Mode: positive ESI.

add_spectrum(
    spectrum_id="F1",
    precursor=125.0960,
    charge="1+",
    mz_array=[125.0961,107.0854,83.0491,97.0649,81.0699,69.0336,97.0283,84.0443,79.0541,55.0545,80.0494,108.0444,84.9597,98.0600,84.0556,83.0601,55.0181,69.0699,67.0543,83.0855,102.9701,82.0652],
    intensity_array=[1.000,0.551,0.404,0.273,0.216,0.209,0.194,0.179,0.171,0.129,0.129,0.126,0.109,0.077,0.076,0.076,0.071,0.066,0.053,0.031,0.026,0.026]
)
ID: Likely formula C8H12O ([M+H]+, ion C8H13O+). Estimated probability 0.80. Observed at 5.0 min.
Structure candidates for C8H12O [M+H]+, most likely first: 0.07 5-ethyl-4-methylcyclopent-2-en-1-one, CCC1C(=O)C=CC1C | 0.06 2-butylfuran, CCCCc1ccco1 | 0.04 2,3-Dimethyl-2-cyclohexen-1-one, CC1=C(C)C(=O)CCC1 | 0.83 something else
Annotated peaks: 55.0181 C3H3O+ loss of C5H10 | 55.0545 C4H7+ loss of C4H6O | 67.0543 C5H7+ loss of C3H6O | 69.0336 C4H5O+ loss of C4H8 | 69.0699 C5H9+ loss of C3H4O | 79.0541 C6H7+ loss of C2H6O | 81.0699 C6H9+ loss of C2H4O | 83.0491 C5H7O+ loss of C3H6 | 83.0855 C6H11+ loss of C2H2O | 97.0649 C6H9O+ loss of C2H4 | 107.0854 C8H11+ loss of H2O | 125.0961 C8H13O+ precursor

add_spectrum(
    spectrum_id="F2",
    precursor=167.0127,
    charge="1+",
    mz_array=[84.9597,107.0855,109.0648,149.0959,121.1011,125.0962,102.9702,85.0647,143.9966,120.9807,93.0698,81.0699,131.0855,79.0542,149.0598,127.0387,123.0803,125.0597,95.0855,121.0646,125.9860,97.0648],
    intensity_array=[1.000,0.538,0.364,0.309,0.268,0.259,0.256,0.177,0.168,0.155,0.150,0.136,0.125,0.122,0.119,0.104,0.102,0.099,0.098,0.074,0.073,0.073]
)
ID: Reads as inorganic or metal-containing ion. A better scan would help confirm this. Estimated probability 0.78. Observed at 5.0 min.

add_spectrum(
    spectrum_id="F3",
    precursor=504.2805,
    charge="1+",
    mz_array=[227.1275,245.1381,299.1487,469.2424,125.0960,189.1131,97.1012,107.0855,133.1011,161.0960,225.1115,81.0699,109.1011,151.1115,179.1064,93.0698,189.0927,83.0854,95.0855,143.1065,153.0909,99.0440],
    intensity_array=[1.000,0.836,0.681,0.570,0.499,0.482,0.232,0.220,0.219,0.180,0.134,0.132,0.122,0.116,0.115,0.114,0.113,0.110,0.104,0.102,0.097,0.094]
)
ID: Likely formula C24H38O10 ([M+NH4]+, ion C24H42NO10+). A better scan would help confirm this. Estimated probability 0.85. Observed at 5.0 min.
Annotated peaks: 81.0699 C6H9+ | 83.0854 C6H11+ | 93.0698 C7H9+ | 95.0855 C7H11+ | 97.1012 C7H13+ | 99.0440 C5H7O2+ | 107.0855 C8H11+ | 109.1011 C8H13+ | 125.0960 C8H13O+ | 133.1011 C10H13+ | 143.1065 C8H15O2+ | 151.1115 C10H15O+ | 153.0909 C9H13O2+ | 161.0960 C11H13O+ | 179.1064 C11H15O2+ | 225.1115 C12H17O4+ | 227.1275 C12H19O4+ | 245.1381 C12H21O5+ | 299.1487 C15H23O6+ | 469.2424 C24H37O9+ loss of H2O + NH3

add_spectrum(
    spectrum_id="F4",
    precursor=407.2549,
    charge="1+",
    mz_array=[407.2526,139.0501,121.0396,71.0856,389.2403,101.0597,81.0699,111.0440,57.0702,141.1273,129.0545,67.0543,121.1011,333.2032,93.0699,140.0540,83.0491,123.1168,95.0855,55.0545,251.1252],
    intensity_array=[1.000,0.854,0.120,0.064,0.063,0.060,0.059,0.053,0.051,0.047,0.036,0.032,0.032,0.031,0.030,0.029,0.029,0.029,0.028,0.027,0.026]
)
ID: Likely formula C22H34N2O5 ([M+H]+, ion C22H35N2O5+). A better scan would help confirm this. Estimated probability 0.72. Observed at 5.0 min.
Structure candidates for C22H34N2O5 [M+H]+, most likely first: 0.13 O=C(O)CCCCCCCCCCCCCCC(=O)Nc1ncccc1C(=O)O (in silico) | 0.87 something else
Annotated peaks: 57.0702 C4H9+ | 71.0856 C5H11+ | 81.0699 C6H9+ | 101.0597 C5H9O2+ | 111.0440 C6H7O2+ | 121.0396 C6H5N2O+ | 129.0545 C6H9O3+ | 139.0501 C6H7N2O2+ | 141.1273 C9H17O+ | 407.2526 C22H35N2O5+ precursor

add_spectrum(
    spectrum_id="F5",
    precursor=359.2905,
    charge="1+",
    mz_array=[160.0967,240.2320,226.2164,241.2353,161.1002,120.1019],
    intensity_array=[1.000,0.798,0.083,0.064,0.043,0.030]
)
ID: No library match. Ranked ion formulas (unconfirmed): C19H39N2O4+ (score 0.55, explains 90%). Top candidate: [M+H]+ of C19H38N2O4. Assuming C19H39N2O4+: fragments: 240.2320 C15H30NO+, 226.2164 C14H28NO+, 160.0967 C7H14NO3+. Observed at 5.0 min.

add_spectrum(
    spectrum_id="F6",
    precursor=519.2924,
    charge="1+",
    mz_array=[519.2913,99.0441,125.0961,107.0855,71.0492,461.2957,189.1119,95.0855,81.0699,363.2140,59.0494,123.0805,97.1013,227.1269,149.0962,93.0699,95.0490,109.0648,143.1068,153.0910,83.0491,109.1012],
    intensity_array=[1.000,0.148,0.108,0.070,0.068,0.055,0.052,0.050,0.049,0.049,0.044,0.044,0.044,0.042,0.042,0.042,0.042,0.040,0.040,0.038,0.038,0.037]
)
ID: Tentative composition C27H44NaO8+. Estimated probability 0.59. Observed at 5.0 min.
Annotated peaks: 59.0494 C3H7O+ | 71.0492 C4H7O+ | 81.0699 C6H9+ | 83.0491 C5H7O+ | 93.0699 C7H9+ | 95.0490 C6H7O+ | 95.0855 C7H11+ | 97.1013 C7H13+ | 99.0441 C5H7O2+ | 107.0855 C8H11+ | 109.0648 C7H9O+ | 109.1012 C8H13+ | 123.0805 C8H11O+ | 125.0961 C8H13O+ | 143.1068 C8H15O2+ | 149.0962 C10H13O+ | 153.0910 C9H13O2+ | 189.1119 C9H17O4+ | 227.1269 C12H19O4+ | 363.2140 C19H32NaO5+ loss of C8H12O3 | 519.2913 C27H44NaO8+ precursor

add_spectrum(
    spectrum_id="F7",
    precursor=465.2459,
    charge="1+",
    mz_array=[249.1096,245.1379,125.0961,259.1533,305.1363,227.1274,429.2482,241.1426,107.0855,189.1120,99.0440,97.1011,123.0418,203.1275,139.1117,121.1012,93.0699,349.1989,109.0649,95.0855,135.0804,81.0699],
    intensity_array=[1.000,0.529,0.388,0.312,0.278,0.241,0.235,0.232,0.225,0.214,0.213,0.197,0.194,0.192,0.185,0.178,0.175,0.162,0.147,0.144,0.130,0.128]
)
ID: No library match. No confident formula. Fragments with one fitting formula: 139.1117 C9H15O+, 135.0804 C9H11O+, 125.0961 C8H13O+, 121.1012 C9H13+, 109.0649 C7H9O+, 107.0855 C8H11+, 99.0440 C5H7O2+, 97.1011 C7H13+, 95.0855 C7H11+, 93.0699 C7H9+, 81.0699 C6H9+. Observed at 5.0 min.

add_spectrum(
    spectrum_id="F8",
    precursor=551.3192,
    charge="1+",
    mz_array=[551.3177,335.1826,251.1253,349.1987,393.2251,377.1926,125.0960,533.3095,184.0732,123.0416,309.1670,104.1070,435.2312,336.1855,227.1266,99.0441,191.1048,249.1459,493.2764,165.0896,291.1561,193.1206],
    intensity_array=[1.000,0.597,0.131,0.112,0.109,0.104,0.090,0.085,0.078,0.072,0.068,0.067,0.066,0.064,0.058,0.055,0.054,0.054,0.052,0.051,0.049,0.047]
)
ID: Tentative composition C28H48NaO9+. Estimated probability 0.69. Observed at 5.1 min.
Annotated peaks: 99.0441 C5H7O2+ | 123.0416 C5H8NaO2+ | 125.0960 C8H13O+ | 184.0732 C9H12O4+• | 191.1048 C10H16NaO2+ | 193.1206 C10H18NaO2+ | 249.1459 C13H22NaO3+ | 251.1253 C12H20NaO4+ | 291.1561 C15H24NaO4+ | 309.1670 C15H26NaO5+ | 335.1826 C17H28NaO5+ | 349.1987 C18H30NaO5+ | 377.1926 C19H30NaO6+ loss of C9H18O3 | 393.2251 C20H34NaO6+ loss of C8H14O3 | 493.2764 C25H42NaO8+ loss of C3H6O | 533.3095 C28H46NaO8+ loss of H2O | 551.3177 C28H48NaO9+ precursor

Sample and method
Source given for the study: built environment
Instrument: Q Exactive
Material: metal surface swab
Setting: office building
Extract: 50% ethanol
Method: C18 positive ESI Q Exactive Plus
Surface location: stair_handrail
Study: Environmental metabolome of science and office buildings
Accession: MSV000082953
